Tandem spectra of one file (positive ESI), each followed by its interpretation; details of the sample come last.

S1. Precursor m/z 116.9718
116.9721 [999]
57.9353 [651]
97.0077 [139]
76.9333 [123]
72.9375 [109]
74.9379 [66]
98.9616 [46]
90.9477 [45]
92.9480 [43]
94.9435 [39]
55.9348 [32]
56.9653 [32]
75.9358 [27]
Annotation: Reads as inorganic or metal-containing ion. RT = 741 s

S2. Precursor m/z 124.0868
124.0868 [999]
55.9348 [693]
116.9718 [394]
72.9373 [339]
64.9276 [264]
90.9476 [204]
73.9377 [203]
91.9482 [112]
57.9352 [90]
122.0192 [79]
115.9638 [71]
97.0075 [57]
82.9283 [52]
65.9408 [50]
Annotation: Reads as inorganic or metal-containing ion. RT = 731 s

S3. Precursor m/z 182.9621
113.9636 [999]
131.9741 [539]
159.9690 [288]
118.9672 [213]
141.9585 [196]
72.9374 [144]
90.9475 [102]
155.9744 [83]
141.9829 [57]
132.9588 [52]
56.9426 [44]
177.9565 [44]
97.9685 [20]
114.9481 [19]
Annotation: Reads as inorganic or metal-containing ion. RT = 730 s

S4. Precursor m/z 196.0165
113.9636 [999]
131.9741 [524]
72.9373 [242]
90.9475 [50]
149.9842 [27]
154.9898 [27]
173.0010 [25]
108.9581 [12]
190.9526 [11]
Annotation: Reads as inorganic or metal-containing ion. RT = 733 s

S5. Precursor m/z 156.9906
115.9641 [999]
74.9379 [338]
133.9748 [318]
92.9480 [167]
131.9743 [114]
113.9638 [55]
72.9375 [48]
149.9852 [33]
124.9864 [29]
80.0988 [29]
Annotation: Reads as inorganic or metal-containing ion. RT = 740 s

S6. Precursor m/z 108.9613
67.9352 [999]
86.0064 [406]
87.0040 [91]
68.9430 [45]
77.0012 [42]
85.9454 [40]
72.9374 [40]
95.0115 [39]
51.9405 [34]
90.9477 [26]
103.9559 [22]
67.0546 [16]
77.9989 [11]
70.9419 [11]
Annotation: Reads as inorganic or metal-containing ion. RT = 728 s

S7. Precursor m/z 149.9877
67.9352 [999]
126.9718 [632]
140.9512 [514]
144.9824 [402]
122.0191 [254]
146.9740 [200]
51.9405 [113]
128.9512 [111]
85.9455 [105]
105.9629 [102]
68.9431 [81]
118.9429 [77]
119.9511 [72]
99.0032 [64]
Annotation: Reads as inorganic or metal-containing ion. RT = 728 s

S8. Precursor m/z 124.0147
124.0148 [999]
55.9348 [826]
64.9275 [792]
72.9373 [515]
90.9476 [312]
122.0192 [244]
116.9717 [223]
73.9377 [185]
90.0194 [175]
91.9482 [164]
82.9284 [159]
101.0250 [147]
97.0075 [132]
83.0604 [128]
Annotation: Reads as inorganic or metal-containing ion. RT = 732 s

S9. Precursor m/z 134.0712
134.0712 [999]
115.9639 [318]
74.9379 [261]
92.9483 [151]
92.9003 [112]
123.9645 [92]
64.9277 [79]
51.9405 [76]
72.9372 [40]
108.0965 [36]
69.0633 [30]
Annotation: Reads as inorganic or metal-containing ion. RT = 738 s

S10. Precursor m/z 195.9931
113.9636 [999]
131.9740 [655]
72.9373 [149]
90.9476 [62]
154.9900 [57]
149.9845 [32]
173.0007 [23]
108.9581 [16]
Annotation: Reads as inorganic or metal-containing ion. RT = 731 s

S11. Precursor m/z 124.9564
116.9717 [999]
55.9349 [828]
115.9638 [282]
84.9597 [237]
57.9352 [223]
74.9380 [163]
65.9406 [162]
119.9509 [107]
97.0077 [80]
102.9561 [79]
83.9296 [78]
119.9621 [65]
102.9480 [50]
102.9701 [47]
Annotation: Reads as inorganic or metal-containing ion. RT = 734 s

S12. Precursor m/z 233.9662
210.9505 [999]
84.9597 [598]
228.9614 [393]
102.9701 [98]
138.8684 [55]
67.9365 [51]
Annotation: Reads as inorganic or metal-containing ion. RT = 728 s

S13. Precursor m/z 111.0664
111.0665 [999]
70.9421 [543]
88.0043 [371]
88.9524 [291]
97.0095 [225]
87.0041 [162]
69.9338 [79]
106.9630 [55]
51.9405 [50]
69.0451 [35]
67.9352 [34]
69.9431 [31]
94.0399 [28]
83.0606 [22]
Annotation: Tentative composition C4H7N4+. Some main peaks are unassigned, so the spectrum may be mixed. RT = 737 s

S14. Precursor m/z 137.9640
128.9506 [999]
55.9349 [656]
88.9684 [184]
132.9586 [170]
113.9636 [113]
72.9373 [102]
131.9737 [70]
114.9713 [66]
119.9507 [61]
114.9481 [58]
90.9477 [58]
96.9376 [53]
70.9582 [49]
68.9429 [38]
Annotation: Reads as inorganic or metal-containing ion. RT = 730 s

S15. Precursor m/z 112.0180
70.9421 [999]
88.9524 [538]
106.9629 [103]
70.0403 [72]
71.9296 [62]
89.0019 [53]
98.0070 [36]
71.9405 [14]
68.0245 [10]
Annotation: Reads as inorganic or metal-containing ion. RT = 740 s

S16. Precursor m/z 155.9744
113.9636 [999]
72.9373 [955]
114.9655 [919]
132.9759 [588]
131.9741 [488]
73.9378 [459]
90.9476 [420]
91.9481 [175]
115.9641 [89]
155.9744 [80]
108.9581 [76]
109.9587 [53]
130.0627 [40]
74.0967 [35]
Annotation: Reads as inorganic or metal-containing ion. RT = 730 s

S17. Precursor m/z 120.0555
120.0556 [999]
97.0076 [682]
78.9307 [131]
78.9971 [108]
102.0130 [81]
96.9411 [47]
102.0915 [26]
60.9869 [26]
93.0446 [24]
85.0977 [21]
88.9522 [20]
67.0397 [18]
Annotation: Tentative composition C6H6N3+. The call may need more than this one scan. RT = 738 s

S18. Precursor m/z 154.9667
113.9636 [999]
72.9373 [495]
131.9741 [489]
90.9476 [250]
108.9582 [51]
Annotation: Reads as inorganic or metal-containing ion. RT = 729 s

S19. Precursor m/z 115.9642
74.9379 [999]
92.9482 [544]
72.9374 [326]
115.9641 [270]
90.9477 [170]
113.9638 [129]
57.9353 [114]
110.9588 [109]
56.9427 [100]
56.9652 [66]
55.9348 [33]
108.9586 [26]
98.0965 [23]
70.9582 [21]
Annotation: Reads as inorganic or metal-containing ion. RT = 740 s

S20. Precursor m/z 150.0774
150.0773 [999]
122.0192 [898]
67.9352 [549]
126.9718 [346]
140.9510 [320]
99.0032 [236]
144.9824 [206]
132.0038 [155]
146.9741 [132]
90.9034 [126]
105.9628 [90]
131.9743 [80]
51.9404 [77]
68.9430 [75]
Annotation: Reads as inorganic or metal-containing ion. This scan alone may not settle the call. RT = 738 s

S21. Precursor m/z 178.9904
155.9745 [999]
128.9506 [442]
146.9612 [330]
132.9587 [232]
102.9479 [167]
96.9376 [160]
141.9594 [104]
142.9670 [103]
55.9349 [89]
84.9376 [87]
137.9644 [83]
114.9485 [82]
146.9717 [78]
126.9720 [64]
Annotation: Reads as inorganic or metal-containing ion. RT = 729 s

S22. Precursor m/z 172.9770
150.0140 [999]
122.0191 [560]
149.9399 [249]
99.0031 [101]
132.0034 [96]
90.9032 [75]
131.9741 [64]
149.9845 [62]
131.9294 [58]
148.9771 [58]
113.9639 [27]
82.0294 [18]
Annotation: Reads as inorganic or metal-containing ion. RT = 734 s

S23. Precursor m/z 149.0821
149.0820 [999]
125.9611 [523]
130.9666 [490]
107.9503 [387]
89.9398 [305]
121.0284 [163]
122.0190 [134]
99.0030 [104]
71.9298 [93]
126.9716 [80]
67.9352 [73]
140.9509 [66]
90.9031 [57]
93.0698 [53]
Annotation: Tentative composition C7H9N4+. The call may need more than this one scan. RT = 738 s

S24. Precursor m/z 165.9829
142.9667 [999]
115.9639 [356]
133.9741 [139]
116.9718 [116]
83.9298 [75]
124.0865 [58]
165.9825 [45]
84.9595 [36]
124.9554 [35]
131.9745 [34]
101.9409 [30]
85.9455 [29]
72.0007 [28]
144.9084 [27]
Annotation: Reads as inorganic or metal-containing ion. RT = 733 s

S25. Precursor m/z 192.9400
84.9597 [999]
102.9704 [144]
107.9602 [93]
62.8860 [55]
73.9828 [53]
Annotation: Reads as inorganic or metal-containing ion. RT = 731 s

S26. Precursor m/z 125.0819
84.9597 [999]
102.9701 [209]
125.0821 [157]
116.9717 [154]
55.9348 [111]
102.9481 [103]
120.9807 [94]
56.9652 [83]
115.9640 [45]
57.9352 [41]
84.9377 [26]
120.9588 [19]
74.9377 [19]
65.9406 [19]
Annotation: Reads as inorganic or metal-containing ion. RT = 732 s

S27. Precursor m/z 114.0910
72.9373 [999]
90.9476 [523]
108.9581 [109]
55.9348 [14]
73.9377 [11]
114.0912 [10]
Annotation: Tentative composition C6H12NO+. Some main peaks are unassigned, so the spectrum may be mixed. RT = 736 s

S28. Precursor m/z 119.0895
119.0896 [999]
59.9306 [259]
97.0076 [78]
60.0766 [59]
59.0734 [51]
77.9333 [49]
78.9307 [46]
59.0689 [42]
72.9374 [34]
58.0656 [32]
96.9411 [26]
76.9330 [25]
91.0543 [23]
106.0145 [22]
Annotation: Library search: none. No formula scored well. Losses from the precursor: C2H4O2 to 59.0689. RT = 735 s

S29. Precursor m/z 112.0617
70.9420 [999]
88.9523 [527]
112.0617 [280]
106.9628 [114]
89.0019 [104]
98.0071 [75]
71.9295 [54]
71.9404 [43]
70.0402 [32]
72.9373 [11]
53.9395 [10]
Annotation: Tentative composition C3H6N5+. Some main peaks are unassigned, so the spectrum may be mixed. RT = 730 s

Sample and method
Source given for the study: environmental samples
MS platform: Q Exactive
Study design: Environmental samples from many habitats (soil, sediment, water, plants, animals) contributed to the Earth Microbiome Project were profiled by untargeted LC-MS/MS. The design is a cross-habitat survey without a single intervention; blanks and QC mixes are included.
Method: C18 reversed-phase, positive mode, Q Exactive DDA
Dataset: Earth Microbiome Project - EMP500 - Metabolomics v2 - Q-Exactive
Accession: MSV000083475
